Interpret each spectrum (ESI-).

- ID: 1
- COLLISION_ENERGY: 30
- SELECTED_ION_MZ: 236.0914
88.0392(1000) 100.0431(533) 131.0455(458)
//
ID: Ion C12H14NO4-, likely [M-H]- of C12H15NO4; structure open. tR 2.8 min.
Possible structures for C12H15NO4 [M-H]- (probability): 1-carboxyethylphenylalanine, CC(NC(Cc1ccccc1)C(=O)O)C(=O)O 30%; 2-(2-phenylethylamino)butanedioic acid, O=C(O)CC(NCCc1ccccc1)C(=O)O 5%; 2-[3-(4-hydroxyphenyl)propanoylamino]propanoic acid, CC(NC(=O)CCc1ccc(O)cc1)C(=O)O 4%; other 61%
Peak assignments: 88.0392 C3H6NO2- (C9H8O2 lost)

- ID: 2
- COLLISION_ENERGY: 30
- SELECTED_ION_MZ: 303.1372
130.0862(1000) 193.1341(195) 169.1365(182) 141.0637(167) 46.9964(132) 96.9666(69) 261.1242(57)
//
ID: Ion C13H23N2O4S-, likely [M-H]- of C13H24N2O4S; structure open. Class: Carboxylic acids and derivatives. This scan alone may not settle the call. tR 2.8 min.
Possible structures for C13H24N2O4S [M-H]- (probability): N-acetyl-methionyl-isoleucine, CCC(C)C(NC(=O)C(CCSC)NC(C)=O)C(=O)O 14%; N-acetyl-methionyl-leucine, CSCCC(NC(C)=O)C(=O)NC(CC(C)C)C(=O)O 10%; other 76%
Peak assignments: 261.1242 C11H21N2O3S- (C2H2O lost); 193.1341 C11H17N2O- (C2H6O3S lost); 130.0862 C6H12NO2- (C7H11NO2S lost); 46.9964 CH3S-

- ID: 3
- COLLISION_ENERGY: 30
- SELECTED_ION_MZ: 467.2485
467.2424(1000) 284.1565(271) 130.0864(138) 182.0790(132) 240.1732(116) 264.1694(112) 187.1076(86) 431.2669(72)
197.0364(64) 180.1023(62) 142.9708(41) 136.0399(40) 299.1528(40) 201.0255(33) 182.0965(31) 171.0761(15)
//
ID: Mass differences fit C8H13NO5 to 264.1694. Candidate ion formulas, none certain: C22H35N4O7- (score 0.17, explains 88%). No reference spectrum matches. tR 2.7 min.

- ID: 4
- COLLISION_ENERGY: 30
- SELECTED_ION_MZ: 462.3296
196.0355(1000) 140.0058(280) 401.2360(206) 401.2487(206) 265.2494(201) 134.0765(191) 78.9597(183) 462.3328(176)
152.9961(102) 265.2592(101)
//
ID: Best ion formula, uncertain: C24H49NO5P-. Another ion of the same compound would help confirm this. tR 2.8 min.
Peak assignments: 462.3328 C24H49NO5P- precursor; 196.0355 C5H11NO5P-; 152.9961 C3H6O5P-; 78.9597 O3P-

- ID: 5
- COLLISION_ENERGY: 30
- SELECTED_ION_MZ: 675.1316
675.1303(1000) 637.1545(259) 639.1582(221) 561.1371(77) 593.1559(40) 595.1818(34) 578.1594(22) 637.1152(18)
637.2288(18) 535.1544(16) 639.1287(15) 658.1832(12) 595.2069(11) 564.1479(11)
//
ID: Mass differences fit HCl to 639.1582, SO3 to 595.1818. No formula scored well. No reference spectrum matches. tR 2.8 min.

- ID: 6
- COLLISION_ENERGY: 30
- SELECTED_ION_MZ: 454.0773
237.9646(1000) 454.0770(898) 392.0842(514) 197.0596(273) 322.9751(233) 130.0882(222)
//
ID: Candidate ion formulas, none certain: C19H20NO10S- (score 0.57, explains 100%). The first would be C19H21NO10S as [M-H]-. Assuming C19H20NO10S-: fragments: 392.0842 C18H18NO7S-, 237.9646 C5H4NO8S-, 197.0596 C13H9O2-, 130.0882 C6H12NO2-. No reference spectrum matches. tR 2.8 min.

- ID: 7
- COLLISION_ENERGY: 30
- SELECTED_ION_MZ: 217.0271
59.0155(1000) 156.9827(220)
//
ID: Best ion formula, uncertain: C7H9N2O4S-. The spectrum may be mixed. tR 2.8 min.
Peak assignments: 59.0155 C2H3O2- (C5H6N2O2S lost)

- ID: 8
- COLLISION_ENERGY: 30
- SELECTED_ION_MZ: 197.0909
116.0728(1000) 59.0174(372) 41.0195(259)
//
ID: Best ion formula, uncertain: C9H13N2O3-. This scan alone may not settle the call. tR 2.8 min.
Peak assignments: 116.0728 C5H10NO2- (C4H3NO lost)

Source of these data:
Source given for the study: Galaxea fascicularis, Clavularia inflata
MS platform: ABI Sciex 6600 TripleTOF
This injection: time: 72 h; method: HILIC, negative mode; treatment: control (27 °C); material: whole coral holobiont; chromatography: HILIC; ACQUITY UPLC BEH Amide (100 x 2.1mm,1.7um)
Project: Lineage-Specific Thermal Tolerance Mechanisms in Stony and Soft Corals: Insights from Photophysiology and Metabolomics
